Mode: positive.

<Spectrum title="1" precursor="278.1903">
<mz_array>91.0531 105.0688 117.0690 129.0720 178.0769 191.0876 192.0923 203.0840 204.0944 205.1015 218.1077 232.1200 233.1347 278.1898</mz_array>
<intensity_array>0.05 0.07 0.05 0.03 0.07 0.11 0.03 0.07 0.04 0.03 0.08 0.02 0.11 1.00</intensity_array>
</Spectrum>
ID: Composition C20H24N+; not identified further. A better scan would help confirm this. RT = 4.4 min

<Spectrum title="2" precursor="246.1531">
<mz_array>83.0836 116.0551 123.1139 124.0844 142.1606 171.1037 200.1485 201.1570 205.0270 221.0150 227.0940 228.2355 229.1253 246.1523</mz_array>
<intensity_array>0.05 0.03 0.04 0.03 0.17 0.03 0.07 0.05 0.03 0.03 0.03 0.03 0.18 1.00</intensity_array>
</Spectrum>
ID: Composition C12H24NO2S+; not identified further. A better scan would help confirm this. RT = 4.4 min

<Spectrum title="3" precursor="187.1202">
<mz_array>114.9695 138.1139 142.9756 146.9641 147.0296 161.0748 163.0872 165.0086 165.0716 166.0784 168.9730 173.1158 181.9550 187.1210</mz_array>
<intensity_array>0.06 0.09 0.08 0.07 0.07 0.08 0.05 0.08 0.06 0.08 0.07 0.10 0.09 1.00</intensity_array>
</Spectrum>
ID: Best ion formula, uncertain: C10H16N2Na+. This ion alone may not settle the call. RT = 4.5 min

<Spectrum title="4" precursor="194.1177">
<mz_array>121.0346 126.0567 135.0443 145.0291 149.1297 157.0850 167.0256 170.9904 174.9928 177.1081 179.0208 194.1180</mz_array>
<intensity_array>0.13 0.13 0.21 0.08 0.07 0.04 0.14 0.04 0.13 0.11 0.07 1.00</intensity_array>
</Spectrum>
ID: Best ion formula, uncertain: C11H16NO2+. RT = 4.5 min

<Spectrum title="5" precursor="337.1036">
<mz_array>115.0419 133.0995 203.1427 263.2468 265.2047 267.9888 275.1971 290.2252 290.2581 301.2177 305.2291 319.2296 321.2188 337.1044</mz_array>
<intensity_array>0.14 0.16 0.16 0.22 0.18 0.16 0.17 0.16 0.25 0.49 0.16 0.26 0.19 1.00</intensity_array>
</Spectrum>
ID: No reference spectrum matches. No confident formula. RT = 4.5 min

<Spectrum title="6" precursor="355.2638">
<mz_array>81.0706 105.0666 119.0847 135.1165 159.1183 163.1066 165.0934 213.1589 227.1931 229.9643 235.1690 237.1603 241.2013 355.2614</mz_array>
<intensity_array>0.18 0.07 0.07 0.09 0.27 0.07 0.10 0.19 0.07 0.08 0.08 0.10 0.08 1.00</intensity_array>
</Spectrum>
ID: Best ion formula, uncertain: C24H35O2+. RT = 4.7 min

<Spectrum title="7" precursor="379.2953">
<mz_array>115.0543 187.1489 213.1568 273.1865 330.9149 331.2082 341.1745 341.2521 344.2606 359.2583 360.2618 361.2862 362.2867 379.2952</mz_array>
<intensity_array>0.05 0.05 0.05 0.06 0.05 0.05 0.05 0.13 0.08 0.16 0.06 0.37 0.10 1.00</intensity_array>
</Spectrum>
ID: Best ion formula, uncertain: C22H39N2O3+. RT = 4.7 min

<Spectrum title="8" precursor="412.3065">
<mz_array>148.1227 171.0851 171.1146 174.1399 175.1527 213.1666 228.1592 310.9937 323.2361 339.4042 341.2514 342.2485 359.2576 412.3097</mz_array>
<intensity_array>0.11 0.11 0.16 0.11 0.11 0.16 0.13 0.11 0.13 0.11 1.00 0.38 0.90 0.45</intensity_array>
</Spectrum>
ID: Composition C23H42NO5+; not identified further. Much of the strong signal is not assigned to this ion. RT = 4.7 min

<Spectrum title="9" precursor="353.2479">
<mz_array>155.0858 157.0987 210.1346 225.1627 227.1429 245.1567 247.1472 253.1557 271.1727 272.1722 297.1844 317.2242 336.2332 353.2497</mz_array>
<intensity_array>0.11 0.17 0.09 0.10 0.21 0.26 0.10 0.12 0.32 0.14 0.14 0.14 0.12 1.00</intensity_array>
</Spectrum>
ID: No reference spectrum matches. No confident formula. Losses from the precursor: C4H8 to 297.1844. By mass alone: 155.0858 C12H11+. RT = 4.8 min

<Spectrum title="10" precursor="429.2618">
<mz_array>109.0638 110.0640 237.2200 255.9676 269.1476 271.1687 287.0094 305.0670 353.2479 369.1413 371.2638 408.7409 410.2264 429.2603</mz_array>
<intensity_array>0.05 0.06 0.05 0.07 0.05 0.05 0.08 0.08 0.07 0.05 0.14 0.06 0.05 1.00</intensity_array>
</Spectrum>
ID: Composition C24H38NaO5+; not identified further. This ion alone may not settle the call. RT = 4.8 min

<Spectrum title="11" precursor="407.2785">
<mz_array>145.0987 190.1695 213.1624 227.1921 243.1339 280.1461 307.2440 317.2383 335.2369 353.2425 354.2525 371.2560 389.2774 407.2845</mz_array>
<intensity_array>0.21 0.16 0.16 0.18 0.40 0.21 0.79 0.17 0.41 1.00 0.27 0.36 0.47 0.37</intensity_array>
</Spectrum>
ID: Best ion formula, uncertain: C24H39O5+. Much of the strong signal is not assigned to this ion. RT = 4.8 min

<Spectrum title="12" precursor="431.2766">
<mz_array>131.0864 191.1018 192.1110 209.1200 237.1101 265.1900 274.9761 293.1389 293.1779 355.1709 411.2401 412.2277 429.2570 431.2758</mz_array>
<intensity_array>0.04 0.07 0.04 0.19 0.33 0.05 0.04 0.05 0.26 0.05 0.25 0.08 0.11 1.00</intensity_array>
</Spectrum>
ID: Best ion formula, uncertain: C24H40NaO5+. RT = 4.9 min

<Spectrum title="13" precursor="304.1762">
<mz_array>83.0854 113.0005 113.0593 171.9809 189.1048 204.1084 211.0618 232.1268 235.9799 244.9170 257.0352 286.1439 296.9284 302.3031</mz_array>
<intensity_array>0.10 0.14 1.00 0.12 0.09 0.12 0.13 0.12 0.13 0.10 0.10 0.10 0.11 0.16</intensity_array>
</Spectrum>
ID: Composition C14H26NO6+; not identified further. A better scan would help confirm this. RT = 5.0 min

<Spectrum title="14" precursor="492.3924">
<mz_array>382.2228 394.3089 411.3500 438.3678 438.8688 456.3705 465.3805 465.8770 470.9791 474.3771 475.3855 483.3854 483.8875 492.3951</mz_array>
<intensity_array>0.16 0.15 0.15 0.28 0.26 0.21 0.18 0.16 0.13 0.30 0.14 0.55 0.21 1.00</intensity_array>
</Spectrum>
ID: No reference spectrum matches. No confident formula. Losses from the precursor: HCN to 465.3805, 2 H2O to 456.3705. RT = 5.0 min

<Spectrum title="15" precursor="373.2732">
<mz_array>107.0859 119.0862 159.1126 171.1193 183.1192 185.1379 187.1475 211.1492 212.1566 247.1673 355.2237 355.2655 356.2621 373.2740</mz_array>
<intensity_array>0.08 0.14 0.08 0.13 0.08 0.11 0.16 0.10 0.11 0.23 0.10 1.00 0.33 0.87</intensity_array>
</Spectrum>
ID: Best ion formula, uncertain: C24H37O3+. RT = 5.2 min

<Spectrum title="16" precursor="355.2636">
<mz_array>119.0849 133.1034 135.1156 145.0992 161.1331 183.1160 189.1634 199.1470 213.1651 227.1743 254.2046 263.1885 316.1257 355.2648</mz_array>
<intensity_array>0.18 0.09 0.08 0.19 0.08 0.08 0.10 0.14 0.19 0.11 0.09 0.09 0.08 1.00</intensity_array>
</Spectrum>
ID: Best ion formula, uncertain: C24H35O2+. RT = 5.2 min

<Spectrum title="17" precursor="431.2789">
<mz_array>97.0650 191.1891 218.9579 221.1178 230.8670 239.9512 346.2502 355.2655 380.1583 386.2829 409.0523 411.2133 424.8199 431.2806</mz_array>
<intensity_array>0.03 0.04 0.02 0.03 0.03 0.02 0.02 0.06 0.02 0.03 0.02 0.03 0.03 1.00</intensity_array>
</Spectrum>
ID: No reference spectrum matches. No confident formula. By mass alone: 97.0650 C6H9O+. RT = 5.3 min

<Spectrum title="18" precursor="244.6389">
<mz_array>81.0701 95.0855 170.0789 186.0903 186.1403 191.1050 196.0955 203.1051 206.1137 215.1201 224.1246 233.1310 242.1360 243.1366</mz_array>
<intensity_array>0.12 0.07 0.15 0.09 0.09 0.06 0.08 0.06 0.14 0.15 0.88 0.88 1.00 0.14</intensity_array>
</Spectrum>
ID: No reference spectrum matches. No confident formula. RT = 5.3 min

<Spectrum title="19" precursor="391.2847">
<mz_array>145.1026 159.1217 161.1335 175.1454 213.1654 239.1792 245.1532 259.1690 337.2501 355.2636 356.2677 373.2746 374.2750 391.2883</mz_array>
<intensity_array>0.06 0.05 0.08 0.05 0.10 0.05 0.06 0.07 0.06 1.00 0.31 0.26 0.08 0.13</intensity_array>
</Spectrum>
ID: Composition C24H39O4+; not identified further. A better scan would help confirm this. Confidence 0.97. RT = 5.3 min.
Peaks:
- 245.1532: C16H21O2+
- 259.1690: C17H23O2+
- 355.2636: C24H35O2+ (loss of 2 H2O)
- 373.2746: C24H37O3+ (loss of H2O)
- 391.2883: C24H39O4+ precursor
Candidates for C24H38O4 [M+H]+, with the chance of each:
- 3a,7k-chenodeoxy-cholic-acid, CC(CCC(=O)O)C1CCC2C3C(=O)CC4CC(O)CCC4(C)C3CCC12C (0.06)
- 3beta-Hydroxy-11-oxo-5beta-cholan-24-oic Acid, CC(CCC(=O)O)C1CCC2C3CCC4CC(O)CCC4(C)C3C(=O)CC12C (0.04)
- none of these (0.90)

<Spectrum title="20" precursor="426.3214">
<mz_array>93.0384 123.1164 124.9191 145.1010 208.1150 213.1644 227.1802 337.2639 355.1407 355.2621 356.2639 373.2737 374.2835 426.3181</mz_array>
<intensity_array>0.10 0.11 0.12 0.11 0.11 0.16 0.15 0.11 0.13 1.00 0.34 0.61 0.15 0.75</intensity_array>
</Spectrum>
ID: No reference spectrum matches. No confident formula. By mass alone: 145.1010 C11H13+, 123.1164 C9H15+. RT = 5.3 min

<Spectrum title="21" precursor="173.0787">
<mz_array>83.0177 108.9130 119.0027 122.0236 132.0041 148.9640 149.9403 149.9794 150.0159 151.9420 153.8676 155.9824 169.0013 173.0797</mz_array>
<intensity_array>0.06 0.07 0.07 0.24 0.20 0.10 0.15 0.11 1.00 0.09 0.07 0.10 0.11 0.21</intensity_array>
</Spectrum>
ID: Best ion formula, uncertain: C6H14NaO4+. This spectrum alone may not be enough to confirm it. Much of the strong signal is not assigned to this ion. RT = 5.5 min

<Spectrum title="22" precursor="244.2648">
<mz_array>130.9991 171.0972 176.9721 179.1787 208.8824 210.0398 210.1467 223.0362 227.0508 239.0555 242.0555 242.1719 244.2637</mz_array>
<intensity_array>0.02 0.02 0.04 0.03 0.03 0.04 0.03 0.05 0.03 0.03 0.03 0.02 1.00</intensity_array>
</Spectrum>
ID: Best ion formula, uncertain: C15H34NO+. A better scan would help confirm this. RT = 5.6 min

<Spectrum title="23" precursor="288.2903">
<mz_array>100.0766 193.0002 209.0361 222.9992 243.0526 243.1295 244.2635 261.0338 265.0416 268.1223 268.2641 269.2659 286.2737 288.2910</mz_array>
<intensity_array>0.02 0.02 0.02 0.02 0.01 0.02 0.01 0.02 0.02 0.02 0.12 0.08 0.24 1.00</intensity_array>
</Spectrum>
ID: Best ion formula, uncertain: C17H38NO2+. A better scan would help confirm this. RT = 5.7 min

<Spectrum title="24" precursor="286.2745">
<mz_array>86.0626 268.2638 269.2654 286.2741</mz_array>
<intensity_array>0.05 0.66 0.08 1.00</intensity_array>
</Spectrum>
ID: Composition C17H36NO2+; not identified further. A better scan would help confirm this. Confidence 0.96. RT = 5.7 min.
Peaks:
- 268.2638: C17H34NO+ (loss of H2O)
- 286.2741: C17H36NO2+ precursor
Candidates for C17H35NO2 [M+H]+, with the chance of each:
- 3-dehydro-15-methylhexadecasphinganine, CC(C)CCCCCCCCCCCC(=O)C(N)CO (0.04)
- none of these (0.96)

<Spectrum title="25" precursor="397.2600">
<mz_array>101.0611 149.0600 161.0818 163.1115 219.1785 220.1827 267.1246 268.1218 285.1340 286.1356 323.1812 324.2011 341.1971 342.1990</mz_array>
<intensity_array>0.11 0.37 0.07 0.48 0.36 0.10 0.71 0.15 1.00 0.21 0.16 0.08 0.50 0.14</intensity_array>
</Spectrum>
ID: Best ion formula, uncertain: C22H37O6+. A better scan would help confirm this. Confidence 0.74. RT = 5.8 min.
Peaks:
- 149.0600: C9H9O2+
- 163.1115: C11H15O+
- 285.1340: C14H21O6+
- 341.1971: C18H29O6+ (loss of C4H8)
Candidates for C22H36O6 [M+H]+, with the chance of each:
- CC(C)(C)c1cc(CCC(=O)OCC(CO)(CO)CO)cc(C(C)(C)C)c1O (0.13)
- 3,4-dibutoxy-2-heptyl-5,6-dihydroxybenzoic acid, CCCCCCCc1c(OCCCC)c(OCCCC)c(O)c(O)c1C(=O)O (0.03)
- none of these (0.84)

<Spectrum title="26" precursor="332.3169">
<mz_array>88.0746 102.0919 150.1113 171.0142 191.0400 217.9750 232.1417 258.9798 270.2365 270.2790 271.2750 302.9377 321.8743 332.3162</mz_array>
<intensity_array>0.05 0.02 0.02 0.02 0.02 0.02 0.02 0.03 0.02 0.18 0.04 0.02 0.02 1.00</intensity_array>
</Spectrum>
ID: Best ion formula, uncertain: C19H42NO3+. A better scan would help confirm this. RT = 5.9 min

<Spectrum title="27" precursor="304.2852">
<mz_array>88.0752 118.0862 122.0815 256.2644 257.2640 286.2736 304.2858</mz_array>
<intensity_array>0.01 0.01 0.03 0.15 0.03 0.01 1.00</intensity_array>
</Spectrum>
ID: Tentatively N,N-bis(2-hydroxyethyl)tridecan-1-amine oxide, CCCCCCCCCCCCC[N+]([O-])(CCO)CCO or a related isomer (C17H37NO3, [M+H]+). Class: Organonitrogen compounds. Confidence 0.52. RT = 5.9 min.
Peaks:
- 88.0752: C4H10NO+
- 118.0862: C5H12NO2+
- 122.0815: C4H12NO3+
- 256.2644: C16H34NO+ (loss of CH4O2)
- 286.2736: C17H36NO2+ (loss of H2O)
- 304.2858: C17H38NO3+ precursor
Candidates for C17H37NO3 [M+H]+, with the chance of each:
- N,N-bis(2-hydroxyethyl)tridecan-1-amine oxide, CCCCCCCCCCCCC[N+]([O-])(CCO)CCO (0.40)
- none of these (0.60)

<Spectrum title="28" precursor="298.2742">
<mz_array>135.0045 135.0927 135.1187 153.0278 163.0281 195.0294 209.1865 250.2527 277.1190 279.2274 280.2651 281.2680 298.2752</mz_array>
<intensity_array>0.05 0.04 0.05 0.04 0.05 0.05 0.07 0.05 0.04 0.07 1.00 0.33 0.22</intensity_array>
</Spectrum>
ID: Composition C18H36NO2+; not identified further. A better scan would help confirm this. RT = 6.0 min

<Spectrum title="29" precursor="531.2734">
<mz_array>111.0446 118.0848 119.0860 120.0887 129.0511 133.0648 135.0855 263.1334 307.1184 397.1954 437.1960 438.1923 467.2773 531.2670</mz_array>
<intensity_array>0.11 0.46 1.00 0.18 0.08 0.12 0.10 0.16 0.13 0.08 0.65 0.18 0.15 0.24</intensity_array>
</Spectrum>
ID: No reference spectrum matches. No confident formula. By mass alone: 119.0860 C9H11+, 111.0446 C6H7O2+. RT = 6.1 min

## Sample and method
Sample origin: Mus musculus
Acquired on: maXis
Treatment: saline control
Material: small intestine
Study: CalTech murine model autism study
